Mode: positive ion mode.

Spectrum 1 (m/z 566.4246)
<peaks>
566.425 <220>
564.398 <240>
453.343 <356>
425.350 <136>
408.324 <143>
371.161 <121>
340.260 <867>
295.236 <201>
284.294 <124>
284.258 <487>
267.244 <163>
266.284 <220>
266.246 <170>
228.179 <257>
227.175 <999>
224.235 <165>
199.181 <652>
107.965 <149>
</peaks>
Likely formula C30H55N5O5 ([M+H]+, ion C30H56N5O5+). Class: Carboxylic acids and derivatives. This scan alone may not settle the call. (p = 0.72). It comes off at 620 s.
Peak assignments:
224.235 C15H30N+
266.246 C17H32NO+
266.284 C18H36N+
267.244 C16H31N2O+
284.258 C17H34NO2+
284.294 C18H38NO+
340.260 C18H34N3O3+
408.324 C28H42NO+
425.350 C28H45N2O+
566.425 C30H56N5O5+ precursor

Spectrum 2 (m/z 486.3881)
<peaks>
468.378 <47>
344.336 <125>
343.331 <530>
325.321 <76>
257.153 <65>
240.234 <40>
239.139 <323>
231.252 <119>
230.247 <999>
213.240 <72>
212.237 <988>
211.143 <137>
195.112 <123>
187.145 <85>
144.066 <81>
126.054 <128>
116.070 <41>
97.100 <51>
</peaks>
Ranked ion formulas (unconfirmed): C26H52N3O5+ (score 0.51, explains 89%). If right, neutral C26H51N3O5, [M+H]+. Under C26H52N3O5+: main product ions: 468.378 C26H50N3O4+, 325.321 C20H41N2O+, 257.153 C17H21O2+, 230.247 C14H32NO+, 212.237 C14H30N+, 211.143 C11H19N2O2+, 195.112 C10H15N2O2+, 187.145 C14H19+, 144.066 C6H10NO3+, 126.054 C6H8NO2+, 116.070 C5H10NO2+, 97.100 C7H13+. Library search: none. It comes off at 621 s.

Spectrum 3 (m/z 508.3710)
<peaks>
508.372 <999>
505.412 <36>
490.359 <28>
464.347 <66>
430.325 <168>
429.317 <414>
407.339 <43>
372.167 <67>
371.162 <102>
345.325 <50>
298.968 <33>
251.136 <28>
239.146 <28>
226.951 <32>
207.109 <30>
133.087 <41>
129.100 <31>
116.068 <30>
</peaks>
Neutral losses: C6H6 to 430.325. By mass alone: 116.068 C5H10NO2+. Ranked ion formulas (unconfirmed): C26H55NO6P+ (score 0.46, explains 68%). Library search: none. It comes off at 622 s.

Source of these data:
Source: Xenorhabdus
Acquired on: impact
Preparation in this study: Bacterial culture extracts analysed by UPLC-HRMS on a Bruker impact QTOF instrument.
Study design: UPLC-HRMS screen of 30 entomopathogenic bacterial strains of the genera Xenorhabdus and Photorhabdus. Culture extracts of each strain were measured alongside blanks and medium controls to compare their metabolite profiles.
Dataset: Xenorhabdus Photorhabdus GoetheUni
